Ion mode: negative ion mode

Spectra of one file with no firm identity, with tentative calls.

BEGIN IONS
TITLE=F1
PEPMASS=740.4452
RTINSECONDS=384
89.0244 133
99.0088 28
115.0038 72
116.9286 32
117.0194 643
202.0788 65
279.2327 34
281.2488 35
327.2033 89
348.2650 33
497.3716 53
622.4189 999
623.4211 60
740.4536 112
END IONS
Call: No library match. Formula: undetermined. Fragments with one fitting formula: 117.0194 C4H5O4-, 115.0038 C4H3O4-, 89.0244 C3H5O3-.

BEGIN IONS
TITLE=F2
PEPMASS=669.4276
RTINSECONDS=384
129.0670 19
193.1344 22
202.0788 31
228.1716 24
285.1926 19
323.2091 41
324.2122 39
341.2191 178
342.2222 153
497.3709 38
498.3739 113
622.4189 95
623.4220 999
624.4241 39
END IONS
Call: Ion formula C33H58N5O9-; adduct and structure open. What was isolated is the M+1 isotope of that ion.

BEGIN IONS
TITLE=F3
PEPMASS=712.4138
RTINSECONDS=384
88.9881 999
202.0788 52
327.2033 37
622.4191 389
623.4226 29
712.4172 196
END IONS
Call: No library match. Formula: undetermined.

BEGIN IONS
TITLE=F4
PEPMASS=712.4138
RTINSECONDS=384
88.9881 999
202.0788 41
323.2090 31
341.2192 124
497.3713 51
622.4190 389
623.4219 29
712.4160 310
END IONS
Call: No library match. Formula: undetermined.

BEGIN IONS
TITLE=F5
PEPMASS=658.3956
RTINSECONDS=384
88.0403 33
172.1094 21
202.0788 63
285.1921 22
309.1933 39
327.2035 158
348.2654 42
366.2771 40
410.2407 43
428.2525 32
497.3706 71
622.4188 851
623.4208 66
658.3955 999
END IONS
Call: Best ion formula, uncertain: C32H57ClN5O7-. Likely class: Peptidomimetics.
Assigned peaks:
  309.1933: C15H25N4O3-
  327.2035: C15H27N4O4-
  348.2654: C20H34N3O2-
  410.2407: C19H32N5O5-
  497.3706: C26H49N4O5-
  622.4188: C32H56N5O7-
  658.3955: C32H57ClN5O7- (precursor)

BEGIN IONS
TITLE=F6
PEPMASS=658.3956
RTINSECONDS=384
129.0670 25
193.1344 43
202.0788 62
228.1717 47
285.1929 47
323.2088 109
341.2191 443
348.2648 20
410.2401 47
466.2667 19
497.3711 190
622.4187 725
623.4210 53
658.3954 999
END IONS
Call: Best ion formula, uncertain: C32H57ClN5O7-.
Assigned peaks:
  193.1344: C11H17N2O-
  228.1717: C11H22N3O2-
  285.1929: C13H25N4O3-
  323.2088: C16H27N4O3-
  341.2191: C16H29N4O4-
  410.2401: C19H32N5O5-
  497.3711: C26H49N4O5-
  622.4187: C32H56N5O7-
  658.3954: C32H57ClN5O7- (precursor)

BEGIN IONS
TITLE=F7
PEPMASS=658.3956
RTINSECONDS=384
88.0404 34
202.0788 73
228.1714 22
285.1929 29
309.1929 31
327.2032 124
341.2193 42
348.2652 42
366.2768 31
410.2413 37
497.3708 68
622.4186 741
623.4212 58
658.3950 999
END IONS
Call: Best ion formula, uncertain: C32H57ClN5O7-.
Assigned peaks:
  88.0404: C3H6NO2-
  309.1929: C15H25N4O3-
  327.2032: C15H27N4O4-
  341.2193: C16H29N4O4-
  348.2652: C20H34N3O2-
  366.2768: C20H36N3O3-
  410.2413: C19H32N5O5-
  497.3708: C26H49N4O5-
  622.4186: C32H56N5O7-
  658.3950: C32H57ClN5O7- (precursor)

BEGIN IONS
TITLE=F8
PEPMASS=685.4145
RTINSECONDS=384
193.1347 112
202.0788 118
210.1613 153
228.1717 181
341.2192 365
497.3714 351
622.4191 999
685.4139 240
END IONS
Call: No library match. Formula: undetermined.

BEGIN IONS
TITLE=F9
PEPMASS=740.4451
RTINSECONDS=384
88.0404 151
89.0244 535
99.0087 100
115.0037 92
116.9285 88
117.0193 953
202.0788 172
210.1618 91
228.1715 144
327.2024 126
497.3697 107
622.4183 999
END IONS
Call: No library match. Formula: undetermined. Fragments with one fitting formula: 117.0193 C4H5O4-, 115.0037 C4H3O4-, 99.0087 C4H3O3-, 89.0244 C3H5O3-, 88.0404 C3H6NO2-.

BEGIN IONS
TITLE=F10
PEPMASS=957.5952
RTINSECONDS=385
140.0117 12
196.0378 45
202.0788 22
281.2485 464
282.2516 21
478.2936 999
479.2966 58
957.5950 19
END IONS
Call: Best ion formula, uncertain: C46H91N2O14P2-.
Assigned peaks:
  196.0378: C5H11NO5P-
  281.2485: C18H33O2-
  478.2936: C23H45NO7P-
  957.5950: C46H91N2O14P2- (precursor)

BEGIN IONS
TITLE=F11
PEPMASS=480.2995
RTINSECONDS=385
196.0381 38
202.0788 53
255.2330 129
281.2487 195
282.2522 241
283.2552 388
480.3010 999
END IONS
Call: A weak lead: LPE 18:1, C23H46NO7P, [M-H]-. What was isolated is the M+2 isotope of that ion.

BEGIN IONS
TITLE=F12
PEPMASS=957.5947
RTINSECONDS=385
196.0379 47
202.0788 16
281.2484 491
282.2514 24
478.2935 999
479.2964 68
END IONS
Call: Best ion formula, uncertain: C46H91N2O14P2-. Likely class: Glycerophospholipids.
Assigned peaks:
  196.0379: C5H11NO5P-
  281.2484: C18H33O2-
  478.2935: C23H45NO7P-

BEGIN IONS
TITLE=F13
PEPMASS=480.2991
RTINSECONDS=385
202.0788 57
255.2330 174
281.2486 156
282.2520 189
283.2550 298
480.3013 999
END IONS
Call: Best ion formula, uncertain: C23H45NO7P-. What was isolated is the M+2 isotope of that ion.

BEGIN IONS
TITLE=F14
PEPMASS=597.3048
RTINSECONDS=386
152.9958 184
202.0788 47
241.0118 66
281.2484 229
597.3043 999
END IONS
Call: Ion C27H50O12P-, likely [M-H]- of C27H51O12P; structure open. Likely class: Glycerophospholipids.
Assigned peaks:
  152.9958: C3H6O5P-
  241.0118: C6H10O8P-
  281.2484: C18H33O2-
  597.3043: C27H50O12P- (precursor)

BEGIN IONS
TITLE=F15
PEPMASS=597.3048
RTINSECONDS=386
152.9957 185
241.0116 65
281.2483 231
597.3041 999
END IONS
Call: Ion C27H50O12P-, likely [M-H]- of C27H51O12P; structure open.
Assigned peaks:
  152.9957: C3H6O5P-
  241.0116: C6H10O8P-
  281.2483: C18H33O2-
  597.3041: C27H50O12P- (precursor)

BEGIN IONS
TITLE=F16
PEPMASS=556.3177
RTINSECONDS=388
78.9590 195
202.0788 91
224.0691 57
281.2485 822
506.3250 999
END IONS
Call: A weak lead: LPC 18:1, C26H52NO7P, [M+Cl]-.
Assigned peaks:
  281.2485: C18H33O2-

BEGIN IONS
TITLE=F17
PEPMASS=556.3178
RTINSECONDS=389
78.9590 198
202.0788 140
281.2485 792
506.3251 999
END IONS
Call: A weak lead: LPC 18:1, C26H52NO7P, [M+Cl]-.
Assigned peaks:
  281.2485: C18H33O2-

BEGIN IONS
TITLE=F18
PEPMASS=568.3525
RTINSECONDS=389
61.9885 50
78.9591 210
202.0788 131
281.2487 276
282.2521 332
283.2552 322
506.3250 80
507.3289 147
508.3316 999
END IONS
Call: Ion formula C27H53NO9P-; adduct and structure open. What was isolated is the M+2 isotope of that ion.

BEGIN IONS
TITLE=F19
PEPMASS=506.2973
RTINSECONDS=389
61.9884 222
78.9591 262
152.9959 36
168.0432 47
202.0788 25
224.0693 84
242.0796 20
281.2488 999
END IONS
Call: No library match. Tentative formulas, best first: C24H44NO10- (score 0.57, explains 76%).

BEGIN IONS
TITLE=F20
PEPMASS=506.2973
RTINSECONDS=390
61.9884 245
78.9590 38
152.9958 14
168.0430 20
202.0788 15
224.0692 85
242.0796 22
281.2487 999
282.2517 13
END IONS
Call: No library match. Tentative formulas, best first: C24H44NO10- (score 0.74, explains 84%).

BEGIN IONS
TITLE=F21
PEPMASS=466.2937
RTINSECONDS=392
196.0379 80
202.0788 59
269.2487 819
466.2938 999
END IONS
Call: Probably LPE 17:0, C22H46NO7P, as [M-H]-.
Assigned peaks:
  196.0379: C5H11NO5P-
  269.2487: C17H33O2-
  466.2938: C22H45NO7P- (precursor)

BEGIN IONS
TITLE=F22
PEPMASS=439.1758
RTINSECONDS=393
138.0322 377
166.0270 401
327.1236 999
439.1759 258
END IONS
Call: Best ion formula, uncertain: C25H27O7-.
Assigned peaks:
  138.0322: C7H6O3-•
  166.0270: C8H6O4-•
  327.1236: C19H19O5-
  439.1759: C25H27O7- (precursor)

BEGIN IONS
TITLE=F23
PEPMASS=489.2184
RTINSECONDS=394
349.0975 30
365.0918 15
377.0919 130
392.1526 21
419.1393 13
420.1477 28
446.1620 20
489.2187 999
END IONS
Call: Ion C32H29N2O3-, likely [M-H]- of C32H30N2O3; structure open.

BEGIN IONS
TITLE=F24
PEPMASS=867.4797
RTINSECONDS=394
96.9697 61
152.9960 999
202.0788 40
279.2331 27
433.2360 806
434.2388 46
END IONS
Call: Best ion formula, uncertain: C42H77O14P2-. This scan alone may not settle the call.
Assigned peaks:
  96.9697: H2O4P-
  152.9960: C3H6O5P-
  433.2360: C21H38O7P-

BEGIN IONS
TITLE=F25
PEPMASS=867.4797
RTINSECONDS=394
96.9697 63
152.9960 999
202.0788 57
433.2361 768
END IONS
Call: Best ion formula, uncertain: C42H77O14P2-. This scan alone may not settle the call.
Assigned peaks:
  96.9697: H2O4P-
  152.9960: C3H6O5P-
  433.2361: C21H38O7P-

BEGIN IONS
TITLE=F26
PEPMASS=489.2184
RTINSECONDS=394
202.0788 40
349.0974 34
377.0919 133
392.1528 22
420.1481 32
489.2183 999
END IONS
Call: Ion formula C32H29N2O3-; adduct and structure open. This scan alone may not settle the call.

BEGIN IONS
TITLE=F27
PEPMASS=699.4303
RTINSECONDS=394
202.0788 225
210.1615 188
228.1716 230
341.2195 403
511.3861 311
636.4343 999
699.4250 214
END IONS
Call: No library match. Formula: undetermined.

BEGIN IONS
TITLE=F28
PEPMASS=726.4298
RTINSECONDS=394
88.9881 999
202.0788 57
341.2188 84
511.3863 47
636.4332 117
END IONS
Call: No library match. Tentative formulas, best first: C34H64NO15- (score 0.23, explains 100%).

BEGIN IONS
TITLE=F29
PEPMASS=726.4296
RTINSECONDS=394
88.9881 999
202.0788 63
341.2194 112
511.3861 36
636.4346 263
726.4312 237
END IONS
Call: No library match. Formula: undetermined.
